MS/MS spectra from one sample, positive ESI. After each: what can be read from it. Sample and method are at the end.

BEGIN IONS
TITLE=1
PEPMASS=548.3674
86.092 5
95.086 4
104.106 17 C5H14NO+
105.114 4
125.002 7
181.026 4 C5H10O5P+
184.074 100
185.079 4
189.169 5
245.214 4
341.304 5 C21H41O3+
343.227 4 C15H36O6P+
365.301 5
367.296 5 C19H44O4P+
443.253 5
461.263 4 C23H42O7P+ loss of C5H13N
487.274 5
548.376 10 C28H55NO7P+ precursor
END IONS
A weak lead: LPC 20:2, C28H54NO7P, [M+H]+. (p = 0.59). Retention 241 s.

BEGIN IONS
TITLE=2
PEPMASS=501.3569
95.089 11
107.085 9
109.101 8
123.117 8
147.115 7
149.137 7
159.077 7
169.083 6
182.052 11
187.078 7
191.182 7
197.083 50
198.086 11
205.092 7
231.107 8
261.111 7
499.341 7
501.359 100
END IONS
Best ion formula, uncertain: C31H49O5+. A better scan would help confirm this. Retention 326 s.

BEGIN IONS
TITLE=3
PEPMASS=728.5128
86.097 7 C5H12N+
95.090 5
146.984 26
164.993 6 C2H7NaO5P+
184.074 100
478.318 5
523.474 7
524.470 5
542.483 5
544.509 8
545.420 8
545.453 12
546.443 10
666.482 6
667.468 5 C36H69NaO7P+ loss of C2H7NO
668.495 5 C36H72NNaO6P+ loss of C2H4O2
669.438 11
669.515 6
END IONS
Best ion formula, uncertain: C38H76NNaO8P+. Likely class: Glycerophospholipids. A better scan would help confirm this. (p = 0.77). Retention 377 s.

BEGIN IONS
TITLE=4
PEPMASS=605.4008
86.094 7
109.107 7
137.096 8 C9H13O+
140.069 6
141.025 6
165.091 100 C10H13O2+
166.093 22
167.101 7
177.170 7
199.023 19 C8H7O6+
205.126 13
267.916 7
290.148 7
399.354 8
407.240 8 C23H35O6+
418.024 7
487.287 7
534.208 7
END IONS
Composition C35H57O8+; not identified further. A better scan would help confirm this. (p = 0.93). Retention 281 s.

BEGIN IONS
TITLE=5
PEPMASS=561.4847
95.087 54 C7H11+
109.104 28
121.103 16 C9H13+
123.119 30 C9H15+
135.119 22 C10H15+
173.134 24 C13H17+
187.147 14 C14H19+
191.151 22
223.169 16 C14H23O2+
249.259 15 C18H33+
261.226 13
265.216 14 C17H29O2+
293.250 21 C19H33O2+
308.271 21
335.298 16 C22H39O2+
377.331 15
543.473 14 C36H63O3+ loss of H2O
561.488 100 C36H65O4+ precursor
END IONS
Composition C36H65O4+; not identified further. A better scan would help confirm this. (p = 0.97). Retention 347 s.

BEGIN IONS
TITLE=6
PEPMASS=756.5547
86.097 3
104.105 3
117.096 3
120.992 2
124.989 2
125.005 4
131.981 3
146.984 4 C4H4O4P+
165.092 3
177.110 3
184.075 100
185.054 2
277.144 3
338.264 3
498.382 3
520.245 3
575.489 2
756.560 21 C42H79NO8P+ precursor
END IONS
C42H79NO8P+; most likely C42H78NO8P as [M+H]+. No structure assigned. Likely class: Glycerophospholipids. (p = 0.84). Retention 427 s.

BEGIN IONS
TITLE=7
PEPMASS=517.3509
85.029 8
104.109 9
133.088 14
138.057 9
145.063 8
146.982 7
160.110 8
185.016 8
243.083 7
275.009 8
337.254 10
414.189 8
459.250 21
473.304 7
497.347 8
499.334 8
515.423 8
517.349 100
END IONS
Mass differences fit HF to 497.347. Retention 256 s.

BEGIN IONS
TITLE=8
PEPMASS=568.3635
106.855 8
109.102 7 C8H13+
111.077 7
111.116 11 C8H15+
144.078 8
146.986 25
161.134 10 C12H17+
165.091 100 C10H13O2+
166.097 6
194.170 7
201.127 7 C14H17O+
262.116 7
264.274 7
325.150 7 C17H25O4S+
407.207 7
465.230 8
483.260 15
511.274 21
END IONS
Best ion formula, uncertain: C31H54NO6S+. A better scan would help confirm this. (p = 0.78). Retention 241 s.

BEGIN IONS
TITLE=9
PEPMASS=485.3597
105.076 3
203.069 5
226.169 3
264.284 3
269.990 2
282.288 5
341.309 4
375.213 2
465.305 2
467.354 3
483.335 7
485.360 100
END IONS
Composition C29H50NaO4+; not identified further. This ion alone may not settle the call. Retention 364 s.

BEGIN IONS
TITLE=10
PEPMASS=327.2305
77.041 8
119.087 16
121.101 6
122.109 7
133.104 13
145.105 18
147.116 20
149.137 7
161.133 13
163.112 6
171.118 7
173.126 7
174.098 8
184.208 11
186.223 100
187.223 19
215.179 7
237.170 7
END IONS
Best ion formula, uncertain: C20H32NaO2+. A better scan would help confirm this. Retention 335 s.

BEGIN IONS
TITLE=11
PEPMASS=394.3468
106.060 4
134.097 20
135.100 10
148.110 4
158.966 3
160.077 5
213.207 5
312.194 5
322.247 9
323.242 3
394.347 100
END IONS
Composition C28H44N+; not identified further. A better scan would help confirm this. Retention 450 s.

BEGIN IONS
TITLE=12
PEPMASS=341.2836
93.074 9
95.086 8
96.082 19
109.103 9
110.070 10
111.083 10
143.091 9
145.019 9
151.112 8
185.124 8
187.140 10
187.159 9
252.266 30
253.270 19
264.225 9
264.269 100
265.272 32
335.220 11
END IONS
Best ion formula, uncertain: C24H37O+. This ion alone may not settle the call. Some main peaks are unassigned, so the spectrum may be mixed. Retention 254 s.

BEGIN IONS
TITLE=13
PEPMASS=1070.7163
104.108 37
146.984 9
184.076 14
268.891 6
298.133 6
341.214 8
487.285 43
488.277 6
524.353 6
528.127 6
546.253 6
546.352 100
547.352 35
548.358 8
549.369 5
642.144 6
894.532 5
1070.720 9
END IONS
Composition C52H108N2NaO14P2+; not identified further. What was isolated is the M+1 isotope of that ion. Retention 261 s.

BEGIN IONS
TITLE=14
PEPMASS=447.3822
111.117 7 C8H15+
119.085 8 C9H11+
137.064 6
137.101 10
138.099 7
151.073 5
153.059 5
161.097 14 C11H13O+
161.132 5 C12H17+
164.083 9
165.038 6
165.091 100 C10H13O2+
166.095 13
167.101 9
189.130 6 C13H17O+
191.114 6
193.197 7 C14H25+
205.129 6
END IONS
C29H51O3+; most likely C29H50O3 as [M+H]+. No structure assigned. (p = 0.76). Retention 406 s.
Structure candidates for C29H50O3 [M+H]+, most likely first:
- Cc1c(C)c2c(c(C)c1O)CCC(C)(CCCC(C)CC(O)CC(C)CCCC(C)C)O2 (0.18)
- 13-hydroxy-alpha-tocopherol, Cc1c(C)c2c(c(C)c1O)CCC(C)(CCCC(C)CCCC(C)CCCC(C)CO)O2 (0.07)
- Cc1c(C)c2c(c(C)c1O)CCC(C)(CCCC(C)CCCC(C)CCC(O)C(C)C)O2 (0.07)
- Cc1c(C)c2c(c(C)c1O)CCC(C)(COCCC(C)CCCC(C)CCCC(C)C)O2 (0.05)
- Cc1c(C)c2c(c(C)c1O)CCC(C)(CCCC(C)CCCC(C)CCCC(C)(C)O)O2 (0.05)
- other (0.58)

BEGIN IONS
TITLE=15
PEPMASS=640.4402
111.114 4
115.086 3
121.062 3
128.060 3
154.176 4
165.091 100 C10H13O2+
166.098 11
184.983 3
189.132 4
205.123 6 C13H17O2+
224.116 4
341.125 3
429.374 10 C29H49O2+
430.377 4
469.358 5 C27H49O6+
540.238 3
542.263 4
637.387 3
END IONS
C35H62NO9+; most likely C35H58O9 as [M+NH4]+. No structure assigned. A better scan would help confirm this. (p = 0.72). Retention 279 s.

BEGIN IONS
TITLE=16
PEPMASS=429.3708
80.949 7
84.084 8
119.074 9
123.117 8 C9H15+
137.096 5 C9H13O+
138.102 7
144.088 6
149.101 18
155.088 6 C12H11+
165.091 100 C10H13O2+
166.091 12
179.106 5 C11H15O2+
203.185 7
205.128 5
243.049 6
427.795 6
END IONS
Composition C29H49O2+; not identified further. A better scan would help confirm this. (p = 0.94). Retention 318 s.

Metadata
Sample origin: Mus musculus
Acquired on: impact
Study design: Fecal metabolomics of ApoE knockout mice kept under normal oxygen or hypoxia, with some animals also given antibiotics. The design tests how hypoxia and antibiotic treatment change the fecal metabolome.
Genotype: ApoE knockout
Material: feces
Dataset: ApoE-Knockout Mice Hypoxia Antibiotics
MassIVE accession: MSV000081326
